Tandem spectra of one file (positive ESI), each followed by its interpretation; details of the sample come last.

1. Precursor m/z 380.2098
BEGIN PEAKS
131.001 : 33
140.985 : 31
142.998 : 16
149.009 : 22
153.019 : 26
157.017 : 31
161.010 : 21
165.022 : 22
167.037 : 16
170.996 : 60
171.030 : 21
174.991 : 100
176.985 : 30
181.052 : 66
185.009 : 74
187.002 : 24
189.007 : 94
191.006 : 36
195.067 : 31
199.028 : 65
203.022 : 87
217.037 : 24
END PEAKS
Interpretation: Likely metal adduct ion. (p = 0.60). Retention time: 8.4 min.

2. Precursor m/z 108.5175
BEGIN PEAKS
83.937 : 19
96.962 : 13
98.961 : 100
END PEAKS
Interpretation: Likely inorganic or metal-containing ion. A better scan would help confirm this. (p = 0.75). Retention time: 12.2 min.

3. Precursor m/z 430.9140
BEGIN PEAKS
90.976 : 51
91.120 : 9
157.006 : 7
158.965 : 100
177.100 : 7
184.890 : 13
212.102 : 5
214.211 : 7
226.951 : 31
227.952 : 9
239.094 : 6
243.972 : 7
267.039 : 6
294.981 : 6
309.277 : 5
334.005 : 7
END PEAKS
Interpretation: Likely inorganic or metal-containing ion. (p = 0.80). Retention time: 12.1 min.

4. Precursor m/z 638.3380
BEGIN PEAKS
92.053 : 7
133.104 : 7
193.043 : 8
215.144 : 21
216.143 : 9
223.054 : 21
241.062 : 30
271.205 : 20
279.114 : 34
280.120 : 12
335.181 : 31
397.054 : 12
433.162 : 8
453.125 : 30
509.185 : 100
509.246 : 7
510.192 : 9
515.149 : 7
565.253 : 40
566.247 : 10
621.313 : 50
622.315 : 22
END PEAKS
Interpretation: Best ion formula, uncertain: C33H54NO7P2+. (p = 0.58). Retention time: 9.1 min.

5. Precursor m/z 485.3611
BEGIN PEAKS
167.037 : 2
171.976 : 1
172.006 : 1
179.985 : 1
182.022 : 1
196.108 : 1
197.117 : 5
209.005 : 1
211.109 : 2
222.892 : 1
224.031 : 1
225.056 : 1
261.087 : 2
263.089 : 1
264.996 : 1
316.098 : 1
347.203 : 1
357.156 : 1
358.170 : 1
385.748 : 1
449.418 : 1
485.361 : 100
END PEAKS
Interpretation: Best ion formula, uncertain: C31H49O4+. A better scan would help confirm this. Retention time: 8.1 min.

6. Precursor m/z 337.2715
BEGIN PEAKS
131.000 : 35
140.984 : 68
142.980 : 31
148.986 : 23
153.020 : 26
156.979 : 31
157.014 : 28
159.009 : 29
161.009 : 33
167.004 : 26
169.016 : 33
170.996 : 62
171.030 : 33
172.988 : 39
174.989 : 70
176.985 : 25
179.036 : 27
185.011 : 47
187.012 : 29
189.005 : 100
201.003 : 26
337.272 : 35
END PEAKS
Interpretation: Ion formula C19H38NaO3+; adduct and structure open. Another ion of the same compound would help confirm this. Much of the strong signal is not assigned to this ion. Retention time: 8.0 min.

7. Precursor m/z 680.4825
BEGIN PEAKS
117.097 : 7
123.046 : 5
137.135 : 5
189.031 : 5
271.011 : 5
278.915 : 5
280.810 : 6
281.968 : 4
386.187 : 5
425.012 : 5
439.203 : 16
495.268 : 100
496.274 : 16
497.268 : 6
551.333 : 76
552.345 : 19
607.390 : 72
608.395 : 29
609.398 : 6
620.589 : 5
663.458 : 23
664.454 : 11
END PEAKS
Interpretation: Assigned ions: 607.390 C38H56O4P+, 439.203 C26H32O4P+, 386.187 C22H29NO3P+, 189.031 C7H10O4P+. Best ion formula, uncertain: C42H67NO4P+. Retention time: 10.8 min.

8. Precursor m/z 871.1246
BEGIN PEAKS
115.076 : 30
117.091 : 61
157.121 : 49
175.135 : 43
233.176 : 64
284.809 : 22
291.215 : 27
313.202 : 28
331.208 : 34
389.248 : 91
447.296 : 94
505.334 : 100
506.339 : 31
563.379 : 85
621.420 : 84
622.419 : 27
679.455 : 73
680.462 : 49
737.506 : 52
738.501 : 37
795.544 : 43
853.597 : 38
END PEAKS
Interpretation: Fragments with one fitting formula: 117.091 C6H13O2+. Retention time: 9.6 min.

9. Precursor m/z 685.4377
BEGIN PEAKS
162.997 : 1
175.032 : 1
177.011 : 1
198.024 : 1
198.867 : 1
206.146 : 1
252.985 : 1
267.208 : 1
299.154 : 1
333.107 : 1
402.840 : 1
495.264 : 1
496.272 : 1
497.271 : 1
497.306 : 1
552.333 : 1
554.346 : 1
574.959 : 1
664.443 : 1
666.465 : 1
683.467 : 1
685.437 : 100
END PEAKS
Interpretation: Best ion formula, uncertain: C42H63NaO4P+. A better scan would help confirm this. Retention time: 10.7 min.

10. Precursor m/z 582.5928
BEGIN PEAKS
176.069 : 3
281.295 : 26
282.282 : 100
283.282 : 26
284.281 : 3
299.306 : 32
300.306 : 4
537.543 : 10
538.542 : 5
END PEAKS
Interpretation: Best ion formula, uncertain: C36H76N3O2+. Retention time: 11.2 min.

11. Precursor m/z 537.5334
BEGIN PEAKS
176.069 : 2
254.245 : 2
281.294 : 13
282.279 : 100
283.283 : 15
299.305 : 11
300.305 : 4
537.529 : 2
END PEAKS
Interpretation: C34H69N2O2+; most likely C34H68N2O2 as [M+H]+. No structure assigned. A better scan would help confirm this. (p = 0.92). Retention time: 11.2 min.
Candidates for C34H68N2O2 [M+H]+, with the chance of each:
  N-[2-(hexadecanoylamino)ethyl]hexadecanamide, CCCCCCCCCCCCCCCC(=O)NCCNC(=O)CCCCCCCCCCCCCCC 0.45
  not listed 0.55

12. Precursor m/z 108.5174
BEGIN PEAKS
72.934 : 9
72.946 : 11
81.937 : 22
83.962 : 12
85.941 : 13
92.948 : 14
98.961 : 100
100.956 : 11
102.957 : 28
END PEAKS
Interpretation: Likely inorganic or metal-containing ion. (p = 0.80). Retention time: 12.2 min.

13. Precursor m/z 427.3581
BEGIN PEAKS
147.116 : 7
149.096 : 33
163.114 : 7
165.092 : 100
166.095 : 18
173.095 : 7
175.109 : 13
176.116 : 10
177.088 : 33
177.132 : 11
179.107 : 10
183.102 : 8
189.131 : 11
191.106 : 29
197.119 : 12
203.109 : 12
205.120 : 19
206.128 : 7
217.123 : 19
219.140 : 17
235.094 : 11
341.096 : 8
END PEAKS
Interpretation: Ion formula C29H47O2+; adduct and structure open. A better scan would help confirm this. Retention time: 8.1 min.

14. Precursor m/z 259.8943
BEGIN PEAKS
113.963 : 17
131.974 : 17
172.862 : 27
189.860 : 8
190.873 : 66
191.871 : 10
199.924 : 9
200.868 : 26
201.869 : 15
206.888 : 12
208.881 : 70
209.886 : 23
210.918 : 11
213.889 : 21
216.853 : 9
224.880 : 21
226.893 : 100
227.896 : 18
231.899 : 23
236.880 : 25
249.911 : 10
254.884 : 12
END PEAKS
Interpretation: Likely inorganic or metal-containing ion. (p = 0.80). Retention time: 12.3 min.

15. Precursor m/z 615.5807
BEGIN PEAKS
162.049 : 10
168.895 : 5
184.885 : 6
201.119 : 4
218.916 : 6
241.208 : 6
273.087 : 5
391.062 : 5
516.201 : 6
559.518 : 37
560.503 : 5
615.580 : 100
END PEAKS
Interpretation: Mass differences fit C4H8 to 559.518. Ion formula C38H76N2NaO2+; adduct and structure open. Another ion of the same compound would help confirm this. Retention time: 11.2 min.

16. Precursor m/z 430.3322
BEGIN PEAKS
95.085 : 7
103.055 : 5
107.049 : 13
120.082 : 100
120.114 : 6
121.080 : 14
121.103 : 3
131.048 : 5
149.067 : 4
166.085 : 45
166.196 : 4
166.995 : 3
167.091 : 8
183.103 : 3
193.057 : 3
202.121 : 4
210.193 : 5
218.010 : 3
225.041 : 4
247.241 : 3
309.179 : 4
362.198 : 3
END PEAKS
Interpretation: Ion formula C27H44NO3+; adduct and structure open. A better scan would help confirm this. Retention time: 8.3 min.

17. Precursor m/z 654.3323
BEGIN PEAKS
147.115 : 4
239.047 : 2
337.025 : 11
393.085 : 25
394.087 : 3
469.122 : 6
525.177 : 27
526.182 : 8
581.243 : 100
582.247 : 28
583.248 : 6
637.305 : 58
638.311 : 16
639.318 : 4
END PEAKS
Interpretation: Mass differences fit NH3 to 637.305. Best ion formula, uncertain: C33H54NO8P2+. The call may need more than this one scan. (p = 0.58). Retention time: 8.1 min.
Candidates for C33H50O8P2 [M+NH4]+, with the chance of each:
  CC(C)(C)c1ccc(OP2(=O)OCC3(CO2)COP(=O)(Oc2ccc(C(C)(C)C)cc2C(C)(C)C)OC3)c(C(C)(C)C)c1 0.30
  not listed 0.70

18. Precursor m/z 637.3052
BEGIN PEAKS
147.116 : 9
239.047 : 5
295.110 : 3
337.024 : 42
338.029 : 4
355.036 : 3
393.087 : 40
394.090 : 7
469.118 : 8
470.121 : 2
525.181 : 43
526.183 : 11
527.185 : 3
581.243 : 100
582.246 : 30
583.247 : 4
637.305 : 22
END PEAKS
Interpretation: Mass differences fit C4H8 to 581.243. Best ion formula, uncertain: C33H51O8P2+. (p = 0.58). Retention time: 8.1 min.
Candidates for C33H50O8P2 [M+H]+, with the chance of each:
  CC(C)(C)c1ccc(OP2(=O)OCC3(CO2)COP(=O)(Oc2ccc(C(C)(C)C)cc2C(C)(C)C)OC3)c(C(C)(C)C)c1 0.47
  not listed 0.53

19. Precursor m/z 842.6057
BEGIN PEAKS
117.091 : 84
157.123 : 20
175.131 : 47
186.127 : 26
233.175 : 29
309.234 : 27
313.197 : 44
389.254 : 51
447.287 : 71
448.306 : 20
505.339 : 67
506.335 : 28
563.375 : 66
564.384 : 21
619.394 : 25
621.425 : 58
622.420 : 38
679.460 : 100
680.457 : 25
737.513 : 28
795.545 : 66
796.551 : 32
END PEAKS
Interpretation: Fragments with one fitting formula: 157.123 C9H17O2+, 117.091 C6H13O2+. Retention time: 9.5 min.

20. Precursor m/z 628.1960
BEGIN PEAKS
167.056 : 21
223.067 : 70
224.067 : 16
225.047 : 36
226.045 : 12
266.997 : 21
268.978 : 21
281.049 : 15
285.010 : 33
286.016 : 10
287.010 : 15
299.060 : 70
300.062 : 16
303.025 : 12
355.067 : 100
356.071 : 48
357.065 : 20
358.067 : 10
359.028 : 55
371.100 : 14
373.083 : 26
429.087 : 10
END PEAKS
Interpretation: Fragments with one fitting formula: 167.056 C6H7N4O2+. Retention time: 8.8 min.

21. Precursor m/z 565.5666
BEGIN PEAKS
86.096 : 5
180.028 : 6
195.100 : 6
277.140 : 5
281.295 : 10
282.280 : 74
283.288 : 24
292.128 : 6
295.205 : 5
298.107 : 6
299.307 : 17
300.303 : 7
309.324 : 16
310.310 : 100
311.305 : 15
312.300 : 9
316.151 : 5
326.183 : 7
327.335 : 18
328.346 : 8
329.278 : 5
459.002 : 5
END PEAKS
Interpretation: C36H73N2O2+; most likely C36H72N2O2 as [M+H]+. No structure assigned. (p = 0.72). Retention time: 8.8 min.
Candidates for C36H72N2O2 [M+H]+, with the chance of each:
  N-[2-(hexadecanoylamino)ethyl]octadecanamide, CCCCCCCCCCCCCCCCCC(=O)NCCNC(=O)CCCCCCCCCCCCCCC 0.23
  N-[4-(hexadecanoylamino)butyl]hexadecanamide, CCCCCCCCCCCCCCCC(=O)NCCCCNC(=O)CCCCCCCCCCCCCCC 0.12
  not listed 0.65

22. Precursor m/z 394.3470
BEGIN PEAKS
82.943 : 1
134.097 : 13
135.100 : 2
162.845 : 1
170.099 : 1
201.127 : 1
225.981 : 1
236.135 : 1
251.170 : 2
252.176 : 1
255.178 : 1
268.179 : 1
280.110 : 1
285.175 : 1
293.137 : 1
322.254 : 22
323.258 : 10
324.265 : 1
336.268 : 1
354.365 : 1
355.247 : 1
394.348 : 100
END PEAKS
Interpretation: Ion formula C28H44N+; adduct and structure open. A better scan would help confirm this. Retention time: 9.7 min.

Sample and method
Source: Mus musculus
Acquired on: impact
Material: caecum tissue
Health: healthy
Method: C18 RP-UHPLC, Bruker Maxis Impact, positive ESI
Extract: methanol-water (1:1)
Data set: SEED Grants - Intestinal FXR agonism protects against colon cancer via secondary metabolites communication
Keywords: SEED Grants, Mouse, GNPS, Metabolomics
MassIVE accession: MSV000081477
